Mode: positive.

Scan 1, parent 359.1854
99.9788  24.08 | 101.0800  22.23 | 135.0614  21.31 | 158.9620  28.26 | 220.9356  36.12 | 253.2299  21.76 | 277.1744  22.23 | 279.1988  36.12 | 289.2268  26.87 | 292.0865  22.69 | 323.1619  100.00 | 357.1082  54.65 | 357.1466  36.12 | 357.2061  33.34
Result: Tentative composition C21H27O5+. Retention 6.4 min.

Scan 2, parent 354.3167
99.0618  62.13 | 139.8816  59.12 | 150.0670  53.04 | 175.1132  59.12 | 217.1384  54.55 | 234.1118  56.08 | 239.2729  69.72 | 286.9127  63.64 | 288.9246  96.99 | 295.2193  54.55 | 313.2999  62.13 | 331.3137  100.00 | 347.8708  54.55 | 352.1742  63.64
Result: Tentative composition C23H41NNa+. This ion alone may not settle the call. Retention 8.4 min.

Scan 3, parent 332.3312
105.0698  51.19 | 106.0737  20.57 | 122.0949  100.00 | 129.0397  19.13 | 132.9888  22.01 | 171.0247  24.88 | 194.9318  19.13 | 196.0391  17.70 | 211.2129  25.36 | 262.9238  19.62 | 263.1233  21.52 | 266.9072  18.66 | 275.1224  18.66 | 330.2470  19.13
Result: Tentative composition C23H42N+. Retention 8.5 min.

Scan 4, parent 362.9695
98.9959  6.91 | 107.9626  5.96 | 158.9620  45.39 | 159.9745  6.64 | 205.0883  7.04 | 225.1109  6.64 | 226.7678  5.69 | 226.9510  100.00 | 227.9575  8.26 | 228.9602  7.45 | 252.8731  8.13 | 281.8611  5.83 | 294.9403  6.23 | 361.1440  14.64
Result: Reads as inorganic or metal-containing ion. Retention 10.8 min.

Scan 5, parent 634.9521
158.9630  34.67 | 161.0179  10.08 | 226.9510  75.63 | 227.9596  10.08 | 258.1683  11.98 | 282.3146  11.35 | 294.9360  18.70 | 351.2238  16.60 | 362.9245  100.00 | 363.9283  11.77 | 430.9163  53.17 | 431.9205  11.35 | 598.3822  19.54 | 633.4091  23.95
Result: Reads as inorganic or metal-containing ion. A better scan would help confirm this. Retention 10.9 min.

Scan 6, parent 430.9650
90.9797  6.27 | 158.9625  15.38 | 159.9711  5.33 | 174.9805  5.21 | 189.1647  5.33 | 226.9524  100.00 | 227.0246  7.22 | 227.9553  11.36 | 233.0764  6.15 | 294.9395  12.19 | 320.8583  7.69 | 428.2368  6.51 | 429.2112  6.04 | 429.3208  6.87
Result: Reads as inorganic or metal-containing ion. Retention 10.9 min.

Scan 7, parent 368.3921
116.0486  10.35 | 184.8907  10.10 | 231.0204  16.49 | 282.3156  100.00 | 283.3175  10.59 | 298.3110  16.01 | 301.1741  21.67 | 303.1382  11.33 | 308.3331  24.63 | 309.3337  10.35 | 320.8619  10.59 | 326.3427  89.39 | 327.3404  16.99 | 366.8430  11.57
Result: Tentative composition C24H50NO+. A better scan would help confirm this. Retention 11.1 min.
Fragment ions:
- m/z 282.3156 C19H40N+
- m/z 298.3110 C19H40NO+
- m/z 308.3331 C21H42N+
- m/z 326.3427 C21H44NO+

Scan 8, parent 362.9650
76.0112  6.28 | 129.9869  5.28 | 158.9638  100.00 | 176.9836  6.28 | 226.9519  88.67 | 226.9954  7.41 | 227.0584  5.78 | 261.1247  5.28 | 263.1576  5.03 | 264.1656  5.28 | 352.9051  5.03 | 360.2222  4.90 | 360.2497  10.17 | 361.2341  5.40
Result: Reads as inorganic or metal-containing ion. Retention 11.3 min.

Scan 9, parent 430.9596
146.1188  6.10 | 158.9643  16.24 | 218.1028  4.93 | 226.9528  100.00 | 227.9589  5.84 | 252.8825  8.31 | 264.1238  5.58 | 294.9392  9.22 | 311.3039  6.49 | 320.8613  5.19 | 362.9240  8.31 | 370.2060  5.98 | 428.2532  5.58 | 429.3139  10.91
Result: Reads as inorganic or metal-containing ion. Retention 11.4 min.

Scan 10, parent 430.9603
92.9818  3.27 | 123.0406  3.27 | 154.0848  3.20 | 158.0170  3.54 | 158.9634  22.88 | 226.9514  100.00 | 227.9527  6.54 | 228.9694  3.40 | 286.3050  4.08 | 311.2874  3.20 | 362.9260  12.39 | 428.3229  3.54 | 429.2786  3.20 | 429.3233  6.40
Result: Reads as inorganic or metal-containing ion. Retention 11.4 min.

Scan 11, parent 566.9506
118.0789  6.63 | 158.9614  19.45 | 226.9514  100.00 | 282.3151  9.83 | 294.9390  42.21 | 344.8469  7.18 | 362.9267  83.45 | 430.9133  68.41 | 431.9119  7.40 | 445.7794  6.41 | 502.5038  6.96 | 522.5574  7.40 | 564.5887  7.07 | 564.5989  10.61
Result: Reads as inorganic or metal-containing ion. Retention 11.5 min.

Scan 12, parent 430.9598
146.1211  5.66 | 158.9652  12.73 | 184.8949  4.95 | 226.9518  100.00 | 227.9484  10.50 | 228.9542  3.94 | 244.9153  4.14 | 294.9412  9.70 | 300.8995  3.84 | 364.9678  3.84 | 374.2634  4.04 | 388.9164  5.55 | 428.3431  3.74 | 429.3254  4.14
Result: Reads as inorganic or metal-containing ion. Retention 12.0 min.

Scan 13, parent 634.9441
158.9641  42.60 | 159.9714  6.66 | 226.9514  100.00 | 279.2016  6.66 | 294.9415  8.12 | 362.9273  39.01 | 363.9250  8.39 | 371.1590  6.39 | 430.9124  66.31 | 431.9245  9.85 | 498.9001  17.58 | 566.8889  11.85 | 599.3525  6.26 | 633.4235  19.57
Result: Reads as inorganic or metal-containing ion. Retention 12.0 min.

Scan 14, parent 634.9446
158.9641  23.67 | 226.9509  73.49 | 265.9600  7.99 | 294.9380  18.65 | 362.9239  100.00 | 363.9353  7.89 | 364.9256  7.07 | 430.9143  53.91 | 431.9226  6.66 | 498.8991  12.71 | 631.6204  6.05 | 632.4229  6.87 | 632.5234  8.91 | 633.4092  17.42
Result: Reads as inorganic or metal-containing ion. Retention 12.0 min.

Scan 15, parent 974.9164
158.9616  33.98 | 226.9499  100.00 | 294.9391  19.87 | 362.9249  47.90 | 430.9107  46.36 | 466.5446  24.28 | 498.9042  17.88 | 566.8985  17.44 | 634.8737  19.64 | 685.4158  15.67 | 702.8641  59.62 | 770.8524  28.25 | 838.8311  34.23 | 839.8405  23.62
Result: Tentative composition C62H120NO6+. A better scan would help confirm this. Much of the strong signal is not assigned to this ion. Retention 12.2 min.

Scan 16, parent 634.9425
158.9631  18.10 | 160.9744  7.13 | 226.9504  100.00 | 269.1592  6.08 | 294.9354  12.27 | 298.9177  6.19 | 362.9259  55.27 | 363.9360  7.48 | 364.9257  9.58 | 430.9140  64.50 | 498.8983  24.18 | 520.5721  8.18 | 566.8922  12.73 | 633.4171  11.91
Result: Reads as inorganic or metal-containing ion. Retention 12.5 min.

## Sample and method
Source: Cyanobacteria
MS platform: maXis
Preparation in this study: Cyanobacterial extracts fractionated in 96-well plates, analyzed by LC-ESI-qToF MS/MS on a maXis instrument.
Method: LC-ESI-qToF MS/MS, maXis
Dataset: Cyanobacteria
Accession: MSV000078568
